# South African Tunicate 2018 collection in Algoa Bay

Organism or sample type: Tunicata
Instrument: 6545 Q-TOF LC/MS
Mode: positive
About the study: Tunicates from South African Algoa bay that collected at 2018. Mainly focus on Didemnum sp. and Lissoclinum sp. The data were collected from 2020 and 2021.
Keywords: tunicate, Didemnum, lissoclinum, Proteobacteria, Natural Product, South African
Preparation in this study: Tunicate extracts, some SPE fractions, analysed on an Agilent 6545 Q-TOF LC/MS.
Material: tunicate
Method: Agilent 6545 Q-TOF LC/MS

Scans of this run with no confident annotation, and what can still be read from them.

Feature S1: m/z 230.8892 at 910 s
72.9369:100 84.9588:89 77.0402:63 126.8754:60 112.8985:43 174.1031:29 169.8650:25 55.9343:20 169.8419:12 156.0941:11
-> Reads as inorganic or metal-containing ion.

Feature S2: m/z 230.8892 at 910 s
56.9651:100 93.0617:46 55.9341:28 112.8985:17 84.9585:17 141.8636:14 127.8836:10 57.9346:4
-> Reads as inorganic or metal-containing ion.

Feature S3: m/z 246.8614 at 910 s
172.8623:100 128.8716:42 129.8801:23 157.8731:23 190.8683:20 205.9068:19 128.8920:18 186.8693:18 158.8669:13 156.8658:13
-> Reads as inorganic or metal-containing ion.

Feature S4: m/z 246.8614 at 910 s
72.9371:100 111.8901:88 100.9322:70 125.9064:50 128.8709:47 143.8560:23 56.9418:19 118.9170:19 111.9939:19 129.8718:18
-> Reads as inorganic or metal-containing ion.

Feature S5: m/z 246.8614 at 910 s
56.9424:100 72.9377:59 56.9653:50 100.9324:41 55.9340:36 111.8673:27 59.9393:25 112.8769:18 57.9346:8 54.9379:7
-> Reads as inorganic or metal-containing ion.

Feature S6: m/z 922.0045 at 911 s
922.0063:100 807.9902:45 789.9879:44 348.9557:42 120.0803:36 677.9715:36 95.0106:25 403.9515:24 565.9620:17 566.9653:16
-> Small ions: 120.0803 C8H10N+. Commonly read as 120.0803 (phenylalanine immonium), though other structures fit.

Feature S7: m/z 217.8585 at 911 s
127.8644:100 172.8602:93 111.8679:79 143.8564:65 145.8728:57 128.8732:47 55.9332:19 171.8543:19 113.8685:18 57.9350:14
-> Reads as inorganic or metal-containing ion.

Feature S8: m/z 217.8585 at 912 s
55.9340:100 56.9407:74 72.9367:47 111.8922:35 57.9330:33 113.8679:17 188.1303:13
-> Reads as inorganic or metal-containing ion.

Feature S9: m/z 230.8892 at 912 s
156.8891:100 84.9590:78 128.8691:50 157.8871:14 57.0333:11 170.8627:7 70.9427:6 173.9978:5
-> Reads as inorganic or metal-containing ion.

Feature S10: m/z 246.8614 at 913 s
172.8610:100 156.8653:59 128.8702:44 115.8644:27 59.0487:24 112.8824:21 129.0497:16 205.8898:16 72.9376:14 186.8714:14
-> Reads as inorganic or metal-containing ion.

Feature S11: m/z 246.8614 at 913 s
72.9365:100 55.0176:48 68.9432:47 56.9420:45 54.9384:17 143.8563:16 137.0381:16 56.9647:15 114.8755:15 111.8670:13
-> Reads as inorganic or metal-containing ion.

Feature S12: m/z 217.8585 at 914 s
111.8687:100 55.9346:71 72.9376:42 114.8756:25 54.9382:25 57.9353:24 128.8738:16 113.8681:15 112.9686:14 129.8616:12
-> Reads as inorganic or metal-containing ion.

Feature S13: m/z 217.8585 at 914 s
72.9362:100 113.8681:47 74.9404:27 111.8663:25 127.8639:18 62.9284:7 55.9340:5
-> Reads as inorganic or metal-containing ion.

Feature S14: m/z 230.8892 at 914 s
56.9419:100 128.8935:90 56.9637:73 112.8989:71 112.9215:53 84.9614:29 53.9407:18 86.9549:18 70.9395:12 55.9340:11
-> Reads as inorganic or metal-containing ion.

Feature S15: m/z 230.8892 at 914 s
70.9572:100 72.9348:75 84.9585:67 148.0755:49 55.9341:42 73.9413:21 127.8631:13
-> Reads as inorganic or metal-containing ion.
